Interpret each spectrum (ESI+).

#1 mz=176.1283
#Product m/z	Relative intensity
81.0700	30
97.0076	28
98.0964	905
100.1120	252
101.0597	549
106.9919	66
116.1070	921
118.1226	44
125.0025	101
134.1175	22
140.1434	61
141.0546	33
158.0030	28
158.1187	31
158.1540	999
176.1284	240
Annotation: Likely formula C8H17NO3 ([M+H]+, ion C8H18NO3+). Likely class: Carboxylic acids and derivatives. Confidence 0.88. Retention time: 56 s.

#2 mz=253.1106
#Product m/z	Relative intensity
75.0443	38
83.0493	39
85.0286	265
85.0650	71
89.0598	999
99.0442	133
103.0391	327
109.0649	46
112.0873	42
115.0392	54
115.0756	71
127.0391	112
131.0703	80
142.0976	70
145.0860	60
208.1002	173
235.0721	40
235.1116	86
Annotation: Tentative formulas, best first: C10H21O5S+ (score 0.15, explains 79%). Small ions: 142.0976 C6H12N3O+, 131.0703 C6H11O3+, 115.0756 C6H11O2+, 103.0391 C4H7O3+, 89.0598 C4H9O2+, 85.0650 C5H9O+. Retention time: 56 s.

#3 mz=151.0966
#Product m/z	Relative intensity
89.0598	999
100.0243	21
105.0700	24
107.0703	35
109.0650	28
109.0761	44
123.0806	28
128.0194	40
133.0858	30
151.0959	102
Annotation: Likely Triethylene glycol, OCCOCCOCCO (C6H14O4, [M+H]+). Likely class: Organooxygen compounds. Confidence 0.80. Retention time: 62 s.
Possible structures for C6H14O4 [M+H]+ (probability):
  Triethylene glycol, OCCOCCOCCO: 80%
  not listed: 20%

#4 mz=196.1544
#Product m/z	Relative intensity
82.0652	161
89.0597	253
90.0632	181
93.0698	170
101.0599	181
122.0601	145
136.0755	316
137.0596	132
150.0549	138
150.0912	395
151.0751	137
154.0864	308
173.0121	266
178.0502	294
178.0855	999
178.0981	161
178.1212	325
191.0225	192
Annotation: Ion formula probably C8H22NO4+. This scan alone may not settle the call. Retention time: 64 s.

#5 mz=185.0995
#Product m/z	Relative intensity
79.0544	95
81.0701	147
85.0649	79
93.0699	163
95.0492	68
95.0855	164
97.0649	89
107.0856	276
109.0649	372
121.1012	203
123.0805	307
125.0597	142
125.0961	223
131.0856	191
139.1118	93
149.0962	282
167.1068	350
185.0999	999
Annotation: Ion formula probably C10H17OS+. Confidence 0.72. Retention time: 64 s.

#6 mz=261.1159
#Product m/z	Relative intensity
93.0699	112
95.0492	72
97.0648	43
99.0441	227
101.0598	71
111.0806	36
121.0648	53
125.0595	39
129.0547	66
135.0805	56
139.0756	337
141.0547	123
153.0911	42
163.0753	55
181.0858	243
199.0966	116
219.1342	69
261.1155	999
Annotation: Tentative formulas, best first: C12H21O4S+ (score 0.87, explains 95%). Small ions: 141.0547 C7H9O3+, 139.0756 C8H11O2+, 129.0547 C6H9O3+, 101.0598 C5H9O2+, 99.0441 C5H7O2+, 97.0648 C6H9O+, 95.0492 C6H7O+, 93.0699 C7H9+. Retention time: 69 s.

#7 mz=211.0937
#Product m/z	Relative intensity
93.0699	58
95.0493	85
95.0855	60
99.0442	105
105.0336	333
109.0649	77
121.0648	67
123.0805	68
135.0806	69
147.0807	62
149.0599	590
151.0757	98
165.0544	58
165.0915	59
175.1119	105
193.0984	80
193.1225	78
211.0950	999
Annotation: Ion formula probably C9H16NaO4+. This scan alone may not settle the call. Retention time: 70 s.

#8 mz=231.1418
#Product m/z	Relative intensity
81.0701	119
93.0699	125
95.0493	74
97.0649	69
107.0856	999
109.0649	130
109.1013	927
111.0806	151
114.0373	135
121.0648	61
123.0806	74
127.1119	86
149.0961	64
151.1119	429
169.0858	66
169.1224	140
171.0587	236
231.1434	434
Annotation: Ion formula probably C12H23O2S+. This scan alone may not settle the call. Confidence 0.89. Retention time: 70 s.

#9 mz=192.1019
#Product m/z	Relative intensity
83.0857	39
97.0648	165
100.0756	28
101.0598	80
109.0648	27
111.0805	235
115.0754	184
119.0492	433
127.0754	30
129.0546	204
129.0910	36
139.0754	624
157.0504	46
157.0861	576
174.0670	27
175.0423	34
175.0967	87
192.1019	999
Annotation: Ion formula probably C11H14NO2+. Confidence 0.88. Retention time: 72 s.

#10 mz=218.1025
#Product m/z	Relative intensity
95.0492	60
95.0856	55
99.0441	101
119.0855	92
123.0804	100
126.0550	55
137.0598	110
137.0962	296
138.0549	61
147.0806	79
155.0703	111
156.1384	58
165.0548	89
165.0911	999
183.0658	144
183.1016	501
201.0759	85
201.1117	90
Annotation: Ion formula probably C9H16NO5+. Some main peaks are unassigned, so the spectrum may be mixed. Retention time: 72 s.

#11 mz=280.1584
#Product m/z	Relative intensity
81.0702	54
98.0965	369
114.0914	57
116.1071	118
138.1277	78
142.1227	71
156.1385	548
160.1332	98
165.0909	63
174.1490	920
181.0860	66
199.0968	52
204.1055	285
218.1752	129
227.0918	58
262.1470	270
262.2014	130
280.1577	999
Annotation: Tentative formulas, best first: C12H26NO4S+ (score 0.66, explains 82%). The first would be C12H25NO4S as [M+H]+. Precursor loses H2O to 262.1470. Small ions: 174.1490 C9H20NO2+, 160.1332 C8H18NO2+, 156.1385 C9H18NO+, 142.1227 C8H16NO+, 138.1277 C9H16N+, 116.1071 C6H14NO+, 114.0914 C6H12NO+, 98.0965 C6H12N+. Retention time: 74 s.

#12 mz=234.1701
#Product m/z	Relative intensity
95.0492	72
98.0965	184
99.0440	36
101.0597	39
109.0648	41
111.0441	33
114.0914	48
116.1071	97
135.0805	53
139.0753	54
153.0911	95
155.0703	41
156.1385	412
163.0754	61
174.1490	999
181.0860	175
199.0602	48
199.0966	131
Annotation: Likely formula C11H23NO4 ([M+H]+, ion C11H24NO4+). Confidence 0.81. Retention time: 74 s.

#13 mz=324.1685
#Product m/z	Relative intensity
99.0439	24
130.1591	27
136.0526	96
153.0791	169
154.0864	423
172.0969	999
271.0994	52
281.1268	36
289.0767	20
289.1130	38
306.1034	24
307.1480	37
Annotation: Small ions: 172.0969 C8H14NO3+, 154.0864 C8H12NO2+. Retention time: 76 s.

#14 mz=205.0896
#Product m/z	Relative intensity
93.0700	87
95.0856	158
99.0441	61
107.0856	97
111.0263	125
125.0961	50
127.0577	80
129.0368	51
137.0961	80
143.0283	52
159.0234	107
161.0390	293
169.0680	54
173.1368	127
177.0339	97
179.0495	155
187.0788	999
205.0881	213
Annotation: Ion formula probably C9H17O3S+. Confidence 0.88. Retention time: 78 s.

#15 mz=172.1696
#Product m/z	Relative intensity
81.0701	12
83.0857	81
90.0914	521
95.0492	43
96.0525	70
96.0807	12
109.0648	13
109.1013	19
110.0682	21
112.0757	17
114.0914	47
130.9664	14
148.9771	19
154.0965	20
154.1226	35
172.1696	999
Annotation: Likely formula C10H21NO ([M+H]+, ion C10H22NO+). This scan alone may not settle the call. Confidence 0.91. Retention time: 85 s.

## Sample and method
Source given for the study: environmental samples
MS platform: Q Exactive
Study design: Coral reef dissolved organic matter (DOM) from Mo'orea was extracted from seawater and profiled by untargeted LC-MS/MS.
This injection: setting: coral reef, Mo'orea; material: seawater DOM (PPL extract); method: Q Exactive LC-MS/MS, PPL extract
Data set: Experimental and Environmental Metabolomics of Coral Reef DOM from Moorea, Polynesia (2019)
